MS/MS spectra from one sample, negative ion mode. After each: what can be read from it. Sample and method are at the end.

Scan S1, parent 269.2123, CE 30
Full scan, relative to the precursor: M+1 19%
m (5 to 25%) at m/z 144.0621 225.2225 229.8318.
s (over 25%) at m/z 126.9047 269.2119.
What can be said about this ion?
Ion formula C16H29O3-; adduct and structure open. A better scan would help confirm this. RT 21 s.

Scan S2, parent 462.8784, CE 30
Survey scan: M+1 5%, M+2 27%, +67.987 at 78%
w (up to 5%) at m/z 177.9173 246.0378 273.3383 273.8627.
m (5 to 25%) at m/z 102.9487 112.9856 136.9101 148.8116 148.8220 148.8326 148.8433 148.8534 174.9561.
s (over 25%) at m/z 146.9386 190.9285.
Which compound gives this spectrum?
Reads as inorganic or metal-containing ion. RT 23 s.

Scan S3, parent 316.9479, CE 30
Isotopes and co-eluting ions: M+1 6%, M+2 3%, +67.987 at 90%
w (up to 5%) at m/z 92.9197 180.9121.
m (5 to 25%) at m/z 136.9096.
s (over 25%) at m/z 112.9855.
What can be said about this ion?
Reads as inorganic or metal-containing ion. RT 21 s.

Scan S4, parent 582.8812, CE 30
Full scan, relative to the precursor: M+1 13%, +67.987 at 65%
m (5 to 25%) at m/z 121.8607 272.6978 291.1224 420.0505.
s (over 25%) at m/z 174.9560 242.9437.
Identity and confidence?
Reads as inorganic or metal-containing ion. RT 21 s.

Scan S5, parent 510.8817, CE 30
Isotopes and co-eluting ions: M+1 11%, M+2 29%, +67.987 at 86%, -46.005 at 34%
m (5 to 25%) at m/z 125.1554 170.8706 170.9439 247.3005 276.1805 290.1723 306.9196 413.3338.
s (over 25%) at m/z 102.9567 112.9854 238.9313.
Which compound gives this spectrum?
Reads as inorganic or metal-containing ion. RT 24 s.

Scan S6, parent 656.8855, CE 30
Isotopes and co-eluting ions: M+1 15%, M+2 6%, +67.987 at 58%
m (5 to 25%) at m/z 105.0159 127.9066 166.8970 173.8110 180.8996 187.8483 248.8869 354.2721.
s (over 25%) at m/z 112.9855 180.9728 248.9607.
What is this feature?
Reads as inorganic or metal-containing ion. RT 20 s.

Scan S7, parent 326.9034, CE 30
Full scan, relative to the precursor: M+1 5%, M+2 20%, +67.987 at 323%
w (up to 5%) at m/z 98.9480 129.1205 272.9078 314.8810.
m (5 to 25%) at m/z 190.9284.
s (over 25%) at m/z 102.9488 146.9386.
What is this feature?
Reads as inorganic or metal-containing ion. RT 22 s.

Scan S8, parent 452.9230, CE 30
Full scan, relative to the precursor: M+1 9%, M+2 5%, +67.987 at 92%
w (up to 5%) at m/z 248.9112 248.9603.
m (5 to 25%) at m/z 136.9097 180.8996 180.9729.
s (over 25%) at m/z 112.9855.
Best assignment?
Reads as inorganic or metal-containing ion. RT 22 s.

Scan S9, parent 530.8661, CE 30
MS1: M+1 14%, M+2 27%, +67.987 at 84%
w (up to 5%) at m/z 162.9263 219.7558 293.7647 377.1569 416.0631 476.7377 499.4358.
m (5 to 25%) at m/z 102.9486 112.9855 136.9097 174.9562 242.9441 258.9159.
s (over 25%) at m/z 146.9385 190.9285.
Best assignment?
Reads as inorganic or metal-containing ion. RT 23 s.

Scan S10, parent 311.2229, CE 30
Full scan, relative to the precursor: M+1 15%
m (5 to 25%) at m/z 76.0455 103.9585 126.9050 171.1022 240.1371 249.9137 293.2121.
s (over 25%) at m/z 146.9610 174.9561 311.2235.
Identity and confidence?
Ion formula probably C18H31O4-. Much of the strong signal is not assigned to this ion. RT 24 s.

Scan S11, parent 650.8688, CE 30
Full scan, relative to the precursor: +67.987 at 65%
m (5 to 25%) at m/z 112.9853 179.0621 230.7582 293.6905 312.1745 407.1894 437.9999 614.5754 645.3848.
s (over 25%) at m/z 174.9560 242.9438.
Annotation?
Reads as inorganic or metal-containing ion. RT 24 s.

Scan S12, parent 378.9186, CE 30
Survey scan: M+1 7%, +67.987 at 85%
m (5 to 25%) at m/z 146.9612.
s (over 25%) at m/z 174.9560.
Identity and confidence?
Reads as inorganic or metal-containing ion. RT 20 s.

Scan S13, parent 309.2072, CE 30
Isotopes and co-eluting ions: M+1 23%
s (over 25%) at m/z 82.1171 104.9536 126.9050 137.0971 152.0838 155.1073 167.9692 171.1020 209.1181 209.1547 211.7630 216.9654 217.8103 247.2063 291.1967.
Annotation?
Ion formula probably C18H29O4-. Likely class: Fatty Acyls. RT 21 s.
Peak assignments: 291.1967 = C18H27O3- (loss of H2O); 247.2063 = C17H27O- (loss of CH2O3); 209.1547 = C13H21O2- (loss of C5H8O2); 209.1181 = C12H17O3- (loss of C6H12O); 171.1020 = C9H15O3- (loss of C9H14O); 155.1073 = C9H15O2- (loss of C9H14O2); 152.0838 = C9H12O2-•; 137.0971 = C9H13O- (loss of C9H16O3)

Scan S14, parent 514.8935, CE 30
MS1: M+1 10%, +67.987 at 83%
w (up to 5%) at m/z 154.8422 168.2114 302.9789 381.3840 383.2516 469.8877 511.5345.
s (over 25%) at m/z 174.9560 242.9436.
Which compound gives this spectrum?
Reads as inorganic or metal-containing ion. RT 22 s.

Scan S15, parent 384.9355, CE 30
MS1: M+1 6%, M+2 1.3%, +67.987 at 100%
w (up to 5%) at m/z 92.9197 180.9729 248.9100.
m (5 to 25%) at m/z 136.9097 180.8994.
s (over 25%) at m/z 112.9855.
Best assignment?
Reads as salt cluster ion (C6O6F9Na2-). RT 22 s.

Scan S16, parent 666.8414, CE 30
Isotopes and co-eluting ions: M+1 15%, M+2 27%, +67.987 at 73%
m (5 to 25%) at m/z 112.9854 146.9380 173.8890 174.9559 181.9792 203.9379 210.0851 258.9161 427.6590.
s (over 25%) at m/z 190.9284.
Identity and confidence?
Reads as inorganic or metal-containing ion. RT 21 s.

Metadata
Source: Helicoverpa armigera
Acquired on: Thermo Fusion Tribrid Orbitrap
Run details: material: whole larvae; treatment: artificial diet (control); method: negative mode; time: mid response (12-24 h); medium: artificial diet; sample source: Mid
Data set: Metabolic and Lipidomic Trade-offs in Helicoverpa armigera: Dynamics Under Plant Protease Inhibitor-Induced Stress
